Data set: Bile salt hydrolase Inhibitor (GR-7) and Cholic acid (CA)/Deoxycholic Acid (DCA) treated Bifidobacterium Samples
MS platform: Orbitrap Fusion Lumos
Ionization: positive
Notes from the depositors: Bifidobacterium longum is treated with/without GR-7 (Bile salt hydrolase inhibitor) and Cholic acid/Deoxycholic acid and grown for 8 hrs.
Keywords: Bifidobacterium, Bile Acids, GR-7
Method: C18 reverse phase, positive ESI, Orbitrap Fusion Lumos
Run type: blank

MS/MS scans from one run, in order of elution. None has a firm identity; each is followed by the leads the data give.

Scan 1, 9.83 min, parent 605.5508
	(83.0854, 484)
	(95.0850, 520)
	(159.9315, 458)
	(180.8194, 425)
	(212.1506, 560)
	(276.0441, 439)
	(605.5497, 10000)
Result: Best ion formula, uncertain: C39H73O4+.

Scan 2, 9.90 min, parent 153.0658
	(53.0386, 983) C4H5+ loss of C3H4N2O2
	(67.0416, 299)
	(80.0494, 908) C5H6N+ loss of C2H3NO2
	(81.0613, 181)
	(84.0444, 282) C4H6NO+ loss of C3H3NO
	(92.0494, 3135) C6H6N+ loss of CH3NO2
	(95.0127, 255) C5H3O2+ loss of C2H6N2
	(95.0606, 193) C5H7N2+ loss of C2H2O2
	(96.0444, 547) C5H6NO+ loss of C2H3NO
	(108.0444, 883) C6H6NO+ loss of CH3NO
	(110.0601, 1338) C6H8NO+ loss of HNCO
	(122.0235, 191) C6H4NO2+ loss of CH5N
	(126.0549, 1536) C6H8NO2+ loss of HCN
	(136.0396, 171) C7H6NO2+ loss of NH3
	(153.0660, 10000) precursor
Result: [M+H]+ of C7H8N2O2, probably N1-Methyl-4-pyridone-3-carboxamide, Cn1ccc(=O)c(C(N)=O)c1. Likely class: Pyridines and derivatives.
Chance of each structure for C7H8N2O2 [M+H]+: N1-Methyl-4-pyridone-3-carboxamide, Cn1ccc(=O)c(C(N)=O)c1 (77%) | N1-Methyl-2-pyridone-5-carboxamide, Cn1cc(C(N)=O)ccc1=O (19%) | none of these (4%)

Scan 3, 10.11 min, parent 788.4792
	(86.9920, 1180)
	(87.0437, 1230) C4H7O2+
	(87.9541, 1074)
	(89.0596, 4385) C4H9O2+
	(105.0696, 10000) C8H9+
	(111.9286, 1348)
	(133.0855, 5620) C6H13O3+
	(177.1121, 2063) C8H17O4+
	(205.1161, 1815)
	(215.7885, 2008)
	(225.1273, 4500) C16H17O+
	(269.1541, 4619) C18H21O2+
	(313.1806, 2423)
	(315.1402, 1949)
	(771.4512, 6909) C40H67O14+ loss of NH3
	(788.4797, 8330) precursor
Result: C40H70NO14+; most likely C40H66O14 as [M+NH4]+. No structure assigned. This scan alone may not settle the call.

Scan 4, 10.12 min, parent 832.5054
	(89.0595, 2467) C4H9O2+
	(98.1204, 1819)
	(105.0697, 9473) C8H9+
	(133.0858, 4998) C6H13O3+
	(174.1201, 2610)
	(176.2259, 2854)
	(225.1271, 3550) C16H17O+
	(261.9388, 3042)
	(269.1540, 4336) C18H21O2+
	(340.2797, 4177)
	(420.7192, 3384)
	(832.5042, 10000) precursor
Result: C42H74NO15+; most likely C42H70O15 as [M+NH4]+. No structure assigned. This scan alone may not settle the call.

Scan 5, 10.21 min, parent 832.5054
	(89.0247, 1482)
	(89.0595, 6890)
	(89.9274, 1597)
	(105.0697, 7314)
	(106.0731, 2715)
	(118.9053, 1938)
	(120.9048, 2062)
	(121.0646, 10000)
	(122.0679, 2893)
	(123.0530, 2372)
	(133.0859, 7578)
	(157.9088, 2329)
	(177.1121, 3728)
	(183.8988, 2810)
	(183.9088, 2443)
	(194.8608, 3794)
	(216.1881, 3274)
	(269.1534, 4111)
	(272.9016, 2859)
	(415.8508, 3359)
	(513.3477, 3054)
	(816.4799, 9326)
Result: Best ion formula, uncertain: C42H74NO15+. This scan alone may not settle the call.

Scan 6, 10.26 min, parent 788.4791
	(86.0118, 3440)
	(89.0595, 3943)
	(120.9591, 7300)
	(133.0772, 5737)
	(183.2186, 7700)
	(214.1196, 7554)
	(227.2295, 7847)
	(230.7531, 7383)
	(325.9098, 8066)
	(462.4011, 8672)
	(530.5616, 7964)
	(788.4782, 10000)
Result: Best ion formula, uncertain: C40H70NO14+. This scan alone may not settle the call. Some main peaks are unassigned, so the spectrum may be mixed.

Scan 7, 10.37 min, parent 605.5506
	(81.0697, 995) C6H9+
	(83.0854, 354) C6H11+
	(88.0073, 412)
	(95.0854, 613) C7H11+
	(109.1010, 687) C8H13+
	(212.2556, 349)
	(249.0737, 392)
	(265.2525, 429) C18H33O+
	(269.3014, 330)
	(316.0862, 344)
	(472.7446, 484)
	(605.5496, 10000) precursor
Result: Best ion formula, uncertain: C39H73O4+.

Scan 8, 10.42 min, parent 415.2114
	(76.9526, 378)
	(119.0854, 10000) C9H11+
	(286.7557, 467)
	(353.7012, 436)
	(357.1467, 2113)
	(415.2094, 3879) precursor
Result: Best ion formula, uncertain: C24H31O6+.
Chance of each structure: Schizandrin, COc1cc2c(c(OC)c1OC)-c1c(cc(OC)c(OC)c1OC)CC(C)(O)C(C)C2 as [M+H-H2O]+ (30%) | Dimethyldibenzylidene sorbitol, Cc1ccc(C2OC3COC(c4ccc(C)c(C)c4)OC3C(C(O)CO)O2)cc1C as [M+H]+ (3%) | none of these (67%)

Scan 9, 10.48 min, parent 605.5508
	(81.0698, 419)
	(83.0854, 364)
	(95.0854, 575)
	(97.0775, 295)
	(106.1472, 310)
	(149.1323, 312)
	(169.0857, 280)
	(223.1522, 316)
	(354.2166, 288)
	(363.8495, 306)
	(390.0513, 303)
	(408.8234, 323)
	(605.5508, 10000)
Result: Best ion formula, uncertain: C39H73O4+.

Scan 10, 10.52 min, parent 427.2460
	(131.0456, 424) C7H8NaO+
	(209.1381, 491) C9H21O5+
	(360.0681, 520)
	(409.2347, 2150) C24H34NaO4+ loss of H2O
	(427.2453, 10000) precursor
Result: Best ion formula, uncertain: C24H36NaO5+.

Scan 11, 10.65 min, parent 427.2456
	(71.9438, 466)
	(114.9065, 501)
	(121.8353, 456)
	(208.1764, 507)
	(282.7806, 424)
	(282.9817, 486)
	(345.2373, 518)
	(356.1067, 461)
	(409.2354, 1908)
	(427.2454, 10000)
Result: Composition C24H36NaO5+; not identified further. Another ion of the same compound would help confirm this.

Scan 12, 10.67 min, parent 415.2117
	(119.0854, 10000) C9H11+
	(357.1470, 1093)
Result: Best ion formula, uncertain: C24H31O6+.
Chance of each structure: Schizandrin, COc1cc2c(c(OC)c1OC)-c1c(cc(OC)c(OC)c1OC)CC(C)(O)C(C)C2 as [M+H-H2O]+ (30%) | Dimethyldibenzylidene sorbitol, Cc1ccc(C2OC3COC(c4ccc(C)c(C)c4)OC3C(C(O)CO)O2)cc1C as [M+H]+ (4%) | none of these (66%)

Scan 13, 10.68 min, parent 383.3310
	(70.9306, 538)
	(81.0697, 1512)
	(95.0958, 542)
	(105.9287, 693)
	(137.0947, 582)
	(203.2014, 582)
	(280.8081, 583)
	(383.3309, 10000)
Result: Best ion formula, uncertain: C27H43O+. This scan alone may not settle the call.

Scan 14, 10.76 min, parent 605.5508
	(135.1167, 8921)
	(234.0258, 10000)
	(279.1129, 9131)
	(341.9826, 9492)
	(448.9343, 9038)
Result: Best ion formula, uncertain: C39H73O4+. Some main peaks are unassigned, so the spectrum may be mixed.

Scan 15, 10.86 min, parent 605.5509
	(81.0697, 814) C6H9+
	(83.0854, 379) C6H11+
	(95.0852, 603) C7H11+
	(97.1010, 424) C7H13+
	(107.0853, 214) C8H11+
	(109.1013, 479) C8H13+
	(123.1166, 287) C9H15+
	(136.1792, 210)
	(265.2524, 267) C18H33O+
	(354.8111, 205)
	(408.7787, 224)
	(462.9252, 255)
	(491.0238, 214)
	(605.5508, 10000) precursor
Result: Best ion formula, uncertain: C39H73O4+.
